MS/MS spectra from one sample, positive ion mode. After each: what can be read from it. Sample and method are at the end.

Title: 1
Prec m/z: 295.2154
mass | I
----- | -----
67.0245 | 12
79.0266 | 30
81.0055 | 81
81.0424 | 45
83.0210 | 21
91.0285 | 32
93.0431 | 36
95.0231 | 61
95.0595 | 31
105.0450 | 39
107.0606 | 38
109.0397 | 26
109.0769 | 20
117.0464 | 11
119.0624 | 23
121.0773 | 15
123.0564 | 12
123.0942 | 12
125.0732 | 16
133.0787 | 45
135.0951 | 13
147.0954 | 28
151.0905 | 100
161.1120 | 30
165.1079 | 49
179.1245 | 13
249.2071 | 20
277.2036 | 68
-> Losses from the precursor: H2O to 277.2036. Fragments with one fitting formula: 109.0769 C6H9N2+, 107.0606 C6H7N2+, 105.0450 C6H5N2+, 91.0285 C5H3N2+. No confident formula. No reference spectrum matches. RT = 5.2 min

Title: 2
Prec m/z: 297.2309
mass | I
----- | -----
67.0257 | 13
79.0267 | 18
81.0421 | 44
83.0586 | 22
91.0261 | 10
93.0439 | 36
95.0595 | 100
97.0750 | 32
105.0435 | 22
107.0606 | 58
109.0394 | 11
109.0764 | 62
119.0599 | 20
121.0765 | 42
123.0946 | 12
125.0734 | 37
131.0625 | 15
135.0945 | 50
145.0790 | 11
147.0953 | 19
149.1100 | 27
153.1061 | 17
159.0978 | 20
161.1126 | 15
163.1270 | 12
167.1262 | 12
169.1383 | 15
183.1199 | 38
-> Fragments with one fitting formula: 119.0599 C7H7N2+, 109.0764 C6H9N2+, 107.0606 C6H7N2+, 95.0595 C5H7N2+, 93.0439 C5H5N2+. No confident formula. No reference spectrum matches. RT = 5.4 min

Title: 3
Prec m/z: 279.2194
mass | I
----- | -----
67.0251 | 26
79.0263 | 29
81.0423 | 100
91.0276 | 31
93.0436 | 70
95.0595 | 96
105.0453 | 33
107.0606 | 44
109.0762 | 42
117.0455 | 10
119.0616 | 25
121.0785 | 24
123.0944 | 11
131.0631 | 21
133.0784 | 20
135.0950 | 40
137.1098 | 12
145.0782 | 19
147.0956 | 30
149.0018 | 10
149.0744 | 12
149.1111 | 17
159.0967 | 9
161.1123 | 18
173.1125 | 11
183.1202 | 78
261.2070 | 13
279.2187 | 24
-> Fragments with one fitting formula: 109.0762 C6H9N2+, 107.0606 C6H7N2+. No confident formula. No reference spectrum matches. RT = 5.4 min

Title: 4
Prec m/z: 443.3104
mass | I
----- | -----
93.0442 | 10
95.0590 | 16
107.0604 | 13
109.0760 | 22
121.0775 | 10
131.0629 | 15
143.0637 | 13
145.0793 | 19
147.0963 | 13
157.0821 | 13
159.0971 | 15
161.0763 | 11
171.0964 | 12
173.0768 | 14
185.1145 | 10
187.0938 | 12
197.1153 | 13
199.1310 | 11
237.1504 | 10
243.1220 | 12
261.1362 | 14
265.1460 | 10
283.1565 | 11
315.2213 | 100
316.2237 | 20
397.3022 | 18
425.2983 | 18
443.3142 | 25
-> Losses from the precursor: H2O to 425.2983, CH2O2 to 397.3022. Fragments with one fitting formula: 109.0760 C6H9N2+, 107.0604 C6H7N2+, 93.0442 C5H5N2+. No confident formula. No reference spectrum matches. RT = 5.6 min

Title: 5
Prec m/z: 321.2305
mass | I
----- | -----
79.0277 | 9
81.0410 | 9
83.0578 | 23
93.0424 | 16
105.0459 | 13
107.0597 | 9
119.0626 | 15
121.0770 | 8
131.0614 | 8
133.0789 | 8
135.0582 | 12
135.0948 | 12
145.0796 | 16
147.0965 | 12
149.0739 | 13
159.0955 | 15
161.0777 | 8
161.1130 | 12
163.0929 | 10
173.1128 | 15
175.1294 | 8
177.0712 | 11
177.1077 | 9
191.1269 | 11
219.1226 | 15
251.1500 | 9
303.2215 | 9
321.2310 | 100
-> Fragments with one fitting formula: 107.0597 C6H7N2+. No confident formula. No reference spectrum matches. RT = 5.6 min

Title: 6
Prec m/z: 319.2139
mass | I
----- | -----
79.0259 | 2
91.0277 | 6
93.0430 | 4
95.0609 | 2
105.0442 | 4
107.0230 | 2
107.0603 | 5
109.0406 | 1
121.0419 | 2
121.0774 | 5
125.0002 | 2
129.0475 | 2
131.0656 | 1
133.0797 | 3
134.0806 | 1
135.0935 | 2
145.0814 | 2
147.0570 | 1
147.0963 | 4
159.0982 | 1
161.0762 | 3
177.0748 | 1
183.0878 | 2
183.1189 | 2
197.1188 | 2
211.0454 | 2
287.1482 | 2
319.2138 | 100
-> Fragments with one fitting formula: 107.0603 C6H7N2+, 105.0442 C6H5N2+, 95.0609 C5H7N2+. No confident formula. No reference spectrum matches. RT = 5.4 min

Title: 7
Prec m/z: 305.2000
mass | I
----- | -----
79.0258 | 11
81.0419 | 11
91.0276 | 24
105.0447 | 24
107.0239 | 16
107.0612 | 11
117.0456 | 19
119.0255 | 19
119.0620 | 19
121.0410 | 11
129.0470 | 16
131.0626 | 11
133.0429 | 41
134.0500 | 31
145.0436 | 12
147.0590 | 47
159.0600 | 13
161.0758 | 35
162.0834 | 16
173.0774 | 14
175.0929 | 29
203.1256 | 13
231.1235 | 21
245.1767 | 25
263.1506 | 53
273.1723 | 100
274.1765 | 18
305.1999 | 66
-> Losses from the precursor: CH4O to 273.1723. Fragments with one fitting formula: 105.0447 C6H5N2+. No confident formula. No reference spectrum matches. RT = 5.7 min

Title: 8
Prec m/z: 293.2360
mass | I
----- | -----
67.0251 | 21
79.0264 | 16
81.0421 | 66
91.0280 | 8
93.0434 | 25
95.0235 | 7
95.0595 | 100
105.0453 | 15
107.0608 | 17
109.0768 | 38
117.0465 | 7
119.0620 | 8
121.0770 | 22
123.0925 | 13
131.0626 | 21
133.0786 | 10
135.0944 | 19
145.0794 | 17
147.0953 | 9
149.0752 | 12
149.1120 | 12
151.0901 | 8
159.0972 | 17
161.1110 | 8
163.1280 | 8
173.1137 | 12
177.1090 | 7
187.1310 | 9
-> Fragments with one fitting formula: 123.0925 C7H11N2+, 109.0768 C6H9N2+. No confident formula. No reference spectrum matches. RT = 5.6 min

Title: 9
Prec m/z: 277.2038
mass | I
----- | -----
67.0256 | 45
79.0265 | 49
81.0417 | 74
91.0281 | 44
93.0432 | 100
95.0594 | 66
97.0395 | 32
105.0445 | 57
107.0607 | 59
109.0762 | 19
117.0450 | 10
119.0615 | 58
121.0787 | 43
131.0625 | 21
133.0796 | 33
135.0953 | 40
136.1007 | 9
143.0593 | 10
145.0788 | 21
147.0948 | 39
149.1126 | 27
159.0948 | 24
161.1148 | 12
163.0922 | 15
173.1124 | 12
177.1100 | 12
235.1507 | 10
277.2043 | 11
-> Fragments with one fitting formula: 117.0450 C7H5N2+, 109.0762 C6H9N2+, 107.0607 C6H7N2+, 105.0445 C6H5N2+, 97.0395 C4H5N2O+. No confident formula. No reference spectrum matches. RT = 5.6 min

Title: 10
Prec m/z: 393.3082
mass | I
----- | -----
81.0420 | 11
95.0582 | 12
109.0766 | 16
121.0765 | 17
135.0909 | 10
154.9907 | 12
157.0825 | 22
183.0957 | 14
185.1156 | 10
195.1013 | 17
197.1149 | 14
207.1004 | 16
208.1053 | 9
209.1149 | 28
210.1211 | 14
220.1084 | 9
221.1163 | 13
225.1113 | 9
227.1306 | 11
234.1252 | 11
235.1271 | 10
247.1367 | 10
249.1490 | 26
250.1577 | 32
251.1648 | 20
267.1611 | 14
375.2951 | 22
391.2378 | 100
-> Fragments with one fitting formula: 135.0909 C8H11N2+, 109.0766 C6H9N2+. No confident formula. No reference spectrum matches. RT = 5.4 min

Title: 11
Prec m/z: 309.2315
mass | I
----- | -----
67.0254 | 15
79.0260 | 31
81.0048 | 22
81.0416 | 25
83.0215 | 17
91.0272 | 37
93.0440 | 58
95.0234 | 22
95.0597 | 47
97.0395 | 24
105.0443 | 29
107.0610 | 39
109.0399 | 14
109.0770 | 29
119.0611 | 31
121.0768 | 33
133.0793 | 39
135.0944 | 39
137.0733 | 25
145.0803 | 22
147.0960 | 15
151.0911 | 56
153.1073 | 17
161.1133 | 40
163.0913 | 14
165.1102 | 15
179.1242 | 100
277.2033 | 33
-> Fragments with one fitting formula: 109.0399 C5H5N2O+, 105.0443 C6H5N2+, 97.0395 C4H5N2O+, 95.0597 C5H7N2+, 95.0234 C4H3N2O+, 93.0440 C5H5N2+. No confident formula. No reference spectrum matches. RT = 5.8 min

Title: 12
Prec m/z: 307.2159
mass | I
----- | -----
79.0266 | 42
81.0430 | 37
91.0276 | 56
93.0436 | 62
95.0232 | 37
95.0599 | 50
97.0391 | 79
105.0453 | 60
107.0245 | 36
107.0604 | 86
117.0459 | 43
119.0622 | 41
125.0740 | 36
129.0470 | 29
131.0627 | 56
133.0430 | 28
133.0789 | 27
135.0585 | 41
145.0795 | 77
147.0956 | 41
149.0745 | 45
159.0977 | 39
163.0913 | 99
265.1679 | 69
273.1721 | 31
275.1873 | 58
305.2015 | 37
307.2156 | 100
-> Losses from the precursor: C3H6 to 265.1679. Fragments with one fitting formula: 107.0604 C6H7N2+, 97.0391 C4H5N2O+, 95.0599 C5H7N2+, 95.0232 C4H3N2O+. No confident formula. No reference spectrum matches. RT = 5.6 min

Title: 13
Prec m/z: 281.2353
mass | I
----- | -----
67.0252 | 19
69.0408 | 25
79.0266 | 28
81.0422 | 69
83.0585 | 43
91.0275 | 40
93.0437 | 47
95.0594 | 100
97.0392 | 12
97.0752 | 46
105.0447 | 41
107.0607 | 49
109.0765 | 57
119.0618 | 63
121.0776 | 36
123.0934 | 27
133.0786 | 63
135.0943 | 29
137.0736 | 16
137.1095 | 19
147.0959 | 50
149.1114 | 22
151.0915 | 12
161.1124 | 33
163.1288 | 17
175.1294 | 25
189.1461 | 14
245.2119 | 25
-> Fragments with one fitting formula: 109.0765 C6H9N2+, 107.0607 C6H7N2+. No confident formula. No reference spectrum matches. RT = 5.3 min

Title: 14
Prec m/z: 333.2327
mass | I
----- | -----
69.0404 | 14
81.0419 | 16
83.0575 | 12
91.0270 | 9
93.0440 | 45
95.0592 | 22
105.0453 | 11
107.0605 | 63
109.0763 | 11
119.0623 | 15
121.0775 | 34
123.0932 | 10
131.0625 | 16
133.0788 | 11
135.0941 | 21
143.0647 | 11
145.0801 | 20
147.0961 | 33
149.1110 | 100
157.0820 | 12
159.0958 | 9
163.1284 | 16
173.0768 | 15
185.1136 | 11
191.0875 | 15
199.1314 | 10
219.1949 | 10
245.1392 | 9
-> Fragments with one fitting formula: 109.0763 C6H9N2+, 107.0605 C6H7N2+, 93.0440 C5H5N2+. No confident formula. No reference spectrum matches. RT = 5.7 min

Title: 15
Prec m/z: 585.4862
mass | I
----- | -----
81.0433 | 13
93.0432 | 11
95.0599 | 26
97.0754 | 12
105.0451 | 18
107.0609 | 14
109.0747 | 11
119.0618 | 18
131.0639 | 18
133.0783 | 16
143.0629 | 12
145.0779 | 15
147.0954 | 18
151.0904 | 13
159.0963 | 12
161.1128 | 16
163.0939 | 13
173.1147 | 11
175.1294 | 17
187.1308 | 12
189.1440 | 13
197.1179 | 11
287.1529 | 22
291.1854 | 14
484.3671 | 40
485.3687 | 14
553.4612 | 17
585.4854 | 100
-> Fragments with one fitting formula: 105.0451 C6H5N2+, 97.0754 C5H9N2+, 95.0599 C5H7N2+. No confident formula. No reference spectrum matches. RT = 5.7 min

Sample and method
Source: Cantharellus californicus
MS platform: impact HD
Extract: methanol
Setting: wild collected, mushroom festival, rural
Material: mushroom fruiting body tissue
Study: Mount Pisgah Mushrooms 2019 Samples
Accession: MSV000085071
